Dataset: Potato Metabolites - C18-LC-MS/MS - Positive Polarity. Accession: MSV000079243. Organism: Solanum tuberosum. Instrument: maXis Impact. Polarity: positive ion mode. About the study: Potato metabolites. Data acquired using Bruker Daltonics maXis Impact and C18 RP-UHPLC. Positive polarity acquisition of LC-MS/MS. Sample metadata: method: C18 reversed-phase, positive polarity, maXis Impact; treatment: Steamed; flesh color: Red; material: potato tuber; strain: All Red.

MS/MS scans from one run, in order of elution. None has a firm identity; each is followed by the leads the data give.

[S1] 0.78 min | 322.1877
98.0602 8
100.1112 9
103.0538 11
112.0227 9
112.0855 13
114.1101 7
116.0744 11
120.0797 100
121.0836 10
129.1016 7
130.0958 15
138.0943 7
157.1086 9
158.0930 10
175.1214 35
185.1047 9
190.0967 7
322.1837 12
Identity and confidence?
Likely formula C15H23N5O3 ([M+H]+, ion C15H24N5O3+). Class: Carboxylic acids and derivatives. Estimated probability 0.80.
Peak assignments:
  m/z 322.1837 C15H24N5O3+ (precursor)
  m/z 190.0967 C10H12N3O+ loss of C5H12N2O2
  m/z 158.0930 C6H12N3O2+ loss of C9H12N2O
  m/z 157.1086 C6H13N4O+ loss of C9H11NO2
  m/z 103.0538 C8H7+
  m/z 100.1112 C6H14N+
  m/z 98.0602 C5H8NO+
Possible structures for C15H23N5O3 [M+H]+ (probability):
  N=C(N)NCCCC(NC(=O)C(N)Cc1ccccc1)C(=O)O, p=44%
  not listed, p=56%

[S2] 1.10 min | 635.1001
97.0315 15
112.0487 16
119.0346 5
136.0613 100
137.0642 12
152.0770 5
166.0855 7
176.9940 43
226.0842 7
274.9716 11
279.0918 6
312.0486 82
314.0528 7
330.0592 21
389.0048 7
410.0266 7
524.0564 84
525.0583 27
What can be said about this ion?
Likely formula C19H24N8O13P2 ([M+H]+, ion C19H25N8O13P2+). Estimated probability 0.71.
Peak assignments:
  m/z 176.9940 C5H6O5P+
Possible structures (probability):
  Nc1ccn(C2OC(COP(=O)(O)OC3C(COP(=O)=O)OC(n4cnc5c(N)ncnc54)C3O)C(O)C2O)c(=O)n1 as [M+H]+, p=21%
  Nc1ccn(C2OC(COP(=O)(O)OC3C(CO)OC(n4cnc5c(N)ncnc54)C3O)C3OP(=O)(O)OC32)c(=O)n1 as [M+H]+, p=8%
  Nc1ccn(C2OC(CO[P+](=O)O)C(OP(=O)(O)OCC3OC(n4cnc5c(N)ncnc54)C(O)C3O)C2O)c(=O)n1 as [M]+, p=6%
  not listed, p=65%

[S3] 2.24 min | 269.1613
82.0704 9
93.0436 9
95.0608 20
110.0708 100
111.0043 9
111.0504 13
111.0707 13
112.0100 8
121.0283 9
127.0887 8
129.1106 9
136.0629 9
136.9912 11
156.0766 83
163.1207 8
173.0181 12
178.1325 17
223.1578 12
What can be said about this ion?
Likely formula C12H20N4O3 ([M+H]+, ion C12H21N4O3+). Class: Carboxylic acids and derivatives. Estimated probability 0.89.
Peak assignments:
  m/z 178.1325 C10H16N3+ loss of C2H5NO3
  m/z 156.0766 C6H10N3O2+ loss of C6H11NO
  m/z 121.0283 C7H5O2+ loss of C5H16N4O
  m/z 110.0708 C5H8N3+ loss of C7H13NO3
  m/z 95.0608 C5H7N2+ loss of C7H14N2O3
  m/z 93.0436 C5H5N2+ loss of C7H16N2O3
Possible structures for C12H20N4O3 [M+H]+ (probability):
  2-(6-aminohexanoylamino)-3-(1H-imidazol-5-yl)propanoic acid, NCCCCCC(=O)NC(Cc1cnc[nH]1)C(=O)O, p=15%
  Histidinyl-Leucine, CC(C)CC(NC(=O)C(N)Cc1c[nH]cn1)C(=O)O, p=3%
  not listed, p=82%

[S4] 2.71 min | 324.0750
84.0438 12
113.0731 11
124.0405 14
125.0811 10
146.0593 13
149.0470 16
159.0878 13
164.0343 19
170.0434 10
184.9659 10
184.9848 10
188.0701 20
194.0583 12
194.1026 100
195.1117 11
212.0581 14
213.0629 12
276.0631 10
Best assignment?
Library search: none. No confident formula. Small ions: 124.0405 C6H6NO2+.

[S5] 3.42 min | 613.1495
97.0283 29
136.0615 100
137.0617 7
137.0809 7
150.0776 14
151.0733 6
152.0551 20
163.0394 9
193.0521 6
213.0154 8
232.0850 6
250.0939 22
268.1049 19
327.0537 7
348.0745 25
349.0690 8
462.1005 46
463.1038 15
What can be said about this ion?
Likely formula C20H25N10O11P ([M+H]+, ion C20H26N10O11P+). Class: Purine nucleotides. Estimated probability 0.94.
Peak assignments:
  m/z 163.0394 C9H7O3+
  m/z 152.0551 C4H10NO5+
  m/z 150.0776 C6H8N5+
  m/z 97.0283 C5H5O2+
Possible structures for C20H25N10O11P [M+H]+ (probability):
  Nc1nc2c(ncn2C2OC(CO)C(O)C2OP(=O)(O)OCC2OC(n3cnc4c(N)ncnc43)C(O)C2O)c(=O)[nH]1, p=24%
  Nc1nc2c(ncn2C2OC(COP(=O)(O)OC3C(CO)OC(n4cnc5c(N)ncnc54)C3O)C(O)C2O)c(=O)[nH]1, p=17%
  Nc1nc2c(ncn2C2OC(CO)C(OP(=O)(O)OCC3OC(n4cnc5c(N)ncnc54)C(O)C3O)C2O)c(=O)[nH]1, p=7%
  Nc1nc2c(ncn2C2OC(COP(=O)(O)OCC3OC(n4cnc5c(N)ncnc54)C(O)C3O)C(O)C2O)c(=O)[nH]1, p=3%
  not listed, p=49%

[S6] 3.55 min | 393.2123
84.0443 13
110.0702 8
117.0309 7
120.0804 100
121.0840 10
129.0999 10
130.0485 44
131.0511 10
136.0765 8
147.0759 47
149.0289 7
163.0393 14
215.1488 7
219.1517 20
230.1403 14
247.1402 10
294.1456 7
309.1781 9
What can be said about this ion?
Best ion formula, uncertain: C19H29N4O5+. Estimated probability 0.59.
Peak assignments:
  m/z 294.1456 C14H20N3O4+ loss of C5H9NO
  m/z 247.1402 C9H19N4O4+ loss of C10H10O
  m/z 230.1403 C11H20NO4+ loss of C8H9N3O
  m/z 215.1488 C9H19N4O2+ loss of C10H10O3
  m/z 163.0393 C9H7O3+
  m/z 147.0759 C5H11N2O3+
  m/z 136.0765 C8H10NO+
  m/z 110.0702 C5H8N3+
  m/z 84.0443 C4H6NO+
Possible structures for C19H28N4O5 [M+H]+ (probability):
  Val-Phe-Gln, CC(C)C(N)C(=O)NC(Cc1ccccc1)C(=O)NC(CCC(N)=O)C(=O)O, p=22%
  Phe-Val-Gln, CC(C)C(NC(=O)C(N)Cc1ccccc1)C(=O)NC(CCC(N)=O)C(=O)O, p=19%
  not listed, p=59%

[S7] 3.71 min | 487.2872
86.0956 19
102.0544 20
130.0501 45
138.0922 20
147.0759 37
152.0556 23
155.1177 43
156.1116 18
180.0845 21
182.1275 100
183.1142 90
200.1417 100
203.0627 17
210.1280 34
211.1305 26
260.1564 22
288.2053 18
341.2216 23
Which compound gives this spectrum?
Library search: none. No confident formula. Small ions: 147.0759 C5H11N2O3+, 138.0922 C8H12NO+, 130.0501 C5H8NO3+, 102.0544 C4H8NO2+, 86.0956 C5H12N+. Possible markers: 86.0956 (leucine or isoleucine immonium).

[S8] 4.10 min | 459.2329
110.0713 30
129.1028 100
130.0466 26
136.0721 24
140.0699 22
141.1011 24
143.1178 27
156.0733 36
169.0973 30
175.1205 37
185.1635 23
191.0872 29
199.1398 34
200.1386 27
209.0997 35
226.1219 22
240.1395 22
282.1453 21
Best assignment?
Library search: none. No confident formula.

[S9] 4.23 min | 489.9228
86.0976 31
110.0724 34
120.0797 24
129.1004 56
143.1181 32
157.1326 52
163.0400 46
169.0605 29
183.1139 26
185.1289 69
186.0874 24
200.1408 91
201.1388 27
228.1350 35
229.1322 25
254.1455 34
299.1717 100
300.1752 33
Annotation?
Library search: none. No confident formula. Small ions: 86.0976 C5H12N+. Possible markers: 86.0976 (leucine or isoleucine immonium).

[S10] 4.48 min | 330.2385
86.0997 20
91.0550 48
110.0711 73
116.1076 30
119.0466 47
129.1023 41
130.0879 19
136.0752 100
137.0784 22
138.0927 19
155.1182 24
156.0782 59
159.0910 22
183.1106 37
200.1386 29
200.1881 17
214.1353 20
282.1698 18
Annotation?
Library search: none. Candidate ion formulas, none certain: C16H32N3O4+ (score 0.22, explains 72%). Small ions: 116.1076 C6H14NO+, 91.0550 C7H7+. Possible markers: 91.0550 (benzyl or tropylium).

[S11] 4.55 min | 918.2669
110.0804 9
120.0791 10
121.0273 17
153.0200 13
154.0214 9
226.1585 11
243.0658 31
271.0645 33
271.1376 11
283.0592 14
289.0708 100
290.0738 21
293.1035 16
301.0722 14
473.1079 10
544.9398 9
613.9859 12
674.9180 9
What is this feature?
Best ion formula, uncertain: C42H48NO22+. Estimated probability 0.68.
Peak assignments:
  m/z 613.9859 C21H12NO21+
  m/z 473.1079 C23H21O11+
  m/z 301.0722 C16H13O6+
  m/z 293.1035 C15H17O6+
  m/z 289.0708 C15H13O6+
  m/z 283.0592 C16H11O5+
  m/z 271.1376 C10H23O8+
  m/z 271.0645 C8H15O10+
  m/z 243.0658 C14H11O4+
  m/z 226.1585 C16H20N+
  m/z 121.0273 C7H5O2+

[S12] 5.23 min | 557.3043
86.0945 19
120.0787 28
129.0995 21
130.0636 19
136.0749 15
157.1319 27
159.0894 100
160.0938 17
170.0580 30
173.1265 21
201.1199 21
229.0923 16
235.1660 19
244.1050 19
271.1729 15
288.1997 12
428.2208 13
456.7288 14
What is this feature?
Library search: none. No confident formula.

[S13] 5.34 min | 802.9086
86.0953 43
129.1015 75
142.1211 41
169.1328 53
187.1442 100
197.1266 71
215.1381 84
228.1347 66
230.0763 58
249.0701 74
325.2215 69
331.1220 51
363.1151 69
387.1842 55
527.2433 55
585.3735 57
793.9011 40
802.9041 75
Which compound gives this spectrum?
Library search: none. No confident formula. Small ions: 86.0953 C5H12N+. Possible markers: 86.0953 (leucine or isoleucine immonium).

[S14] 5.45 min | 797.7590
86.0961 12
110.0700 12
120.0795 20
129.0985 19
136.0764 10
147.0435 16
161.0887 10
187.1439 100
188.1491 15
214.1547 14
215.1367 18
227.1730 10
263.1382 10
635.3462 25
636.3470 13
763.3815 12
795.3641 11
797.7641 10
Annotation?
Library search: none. No confident formula. Small ions: 136.0764 C8H10NO+, 86.0961 C5H12N+.

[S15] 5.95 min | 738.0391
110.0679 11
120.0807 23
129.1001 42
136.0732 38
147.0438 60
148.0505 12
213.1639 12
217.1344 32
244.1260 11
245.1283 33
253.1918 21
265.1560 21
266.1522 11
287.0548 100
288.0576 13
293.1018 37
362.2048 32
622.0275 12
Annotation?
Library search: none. No confident formula.

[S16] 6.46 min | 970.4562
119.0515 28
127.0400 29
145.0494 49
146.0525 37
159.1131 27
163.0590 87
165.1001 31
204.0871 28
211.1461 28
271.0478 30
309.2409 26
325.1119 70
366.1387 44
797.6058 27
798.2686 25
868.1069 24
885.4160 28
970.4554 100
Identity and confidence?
Best ion formula, uncertain: C44H73O23+. The selected precursor is its M+1 isotope peak.

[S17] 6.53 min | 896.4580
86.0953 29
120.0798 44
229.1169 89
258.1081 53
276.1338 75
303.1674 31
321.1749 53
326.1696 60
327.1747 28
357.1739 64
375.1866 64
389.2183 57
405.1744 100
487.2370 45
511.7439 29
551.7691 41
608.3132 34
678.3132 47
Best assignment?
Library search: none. No confident formula. Small ions: 86.0953 C5H12N+. Possible markers: 86.0953 (leucine or isoleucine immonium).

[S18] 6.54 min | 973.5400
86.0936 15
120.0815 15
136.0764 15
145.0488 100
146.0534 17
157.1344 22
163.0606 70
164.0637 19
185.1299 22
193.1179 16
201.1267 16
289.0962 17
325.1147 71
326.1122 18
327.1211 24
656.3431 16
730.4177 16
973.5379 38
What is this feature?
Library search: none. No confident formula. Small ions: 157.1344 C8H17N2O+, 136.0764 C8H10NO+.

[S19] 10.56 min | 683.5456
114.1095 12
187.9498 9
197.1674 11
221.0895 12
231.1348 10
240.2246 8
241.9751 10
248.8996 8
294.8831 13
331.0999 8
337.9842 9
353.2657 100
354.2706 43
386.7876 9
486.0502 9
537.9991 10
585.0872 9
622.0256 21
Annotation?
Best ion formula, uncertain: C38H76NaO8+. This scan alone may not settle the call.
